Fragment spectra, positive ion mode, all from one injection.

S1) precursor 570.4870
strong (>30%): 358.310 [C24H40NO+]
medium (5-30%): 177.163 [C13H21+] 195.174 [C13H23O+] 221.152 [C14H21O2+] 239.202 323.273 [C24H35+] 341.285 359.313 360.319
weak (<5%): 149.133 [C11H17+] 163.147 [C12H19+] 193.159 [C13H21O+] 239.162 363.253
A weak lead: Cer 37:5;O3, C37H65NO4, [M+H-H2O]+. This scan alone may not settle the call. Confidence 0.53. It comes off at 7.2 min.

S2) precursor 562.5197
strong (>30%): 350.342 [C23H44NO+] 352.357 [C23H46NO+]
medium (5-30%): 351.345 353.360
weak (<5%): 156.137 170.152 184.169 198.183
Tentative composition C36H68NO3+. Confidence 0.62. It comes off at 7.6 min.

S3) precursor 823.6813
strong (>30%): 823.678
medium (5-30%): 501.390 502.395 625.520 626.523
Tentative composition C53H91O6+. It comes off at 8.0 min.

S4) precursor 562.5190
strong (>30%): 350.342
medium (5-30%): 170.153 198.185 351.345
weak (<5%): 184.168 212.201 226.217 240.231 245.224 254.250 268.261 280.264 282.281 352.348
Candidate ion formulas, none certain: C36H68NO3+ 0.27. It comes off at 7.2 min.

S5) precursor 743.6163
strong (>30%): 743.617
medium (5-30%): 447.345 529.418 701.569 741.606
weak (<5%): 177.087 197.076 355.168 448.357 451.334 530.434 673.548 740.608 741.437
Tentative composition C45H84NaO6+. It comes off at 9.1 min.

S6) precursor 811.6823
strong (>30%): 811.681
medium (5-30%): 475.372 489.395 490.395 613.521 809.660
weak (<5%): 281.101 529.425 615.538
Tentative composition C52H91O6+. It comes off at 10.2 min.

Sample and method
Instrument: maXis
This injection: run type: standard; material: synthetic acyl ester mixture with fatty acid C13:1; method: LC-MS/MS, maXis Q-ToF, positive mode
Study: Synthetic mixtures of acyl esters
Keywords: acyl esters, lipid
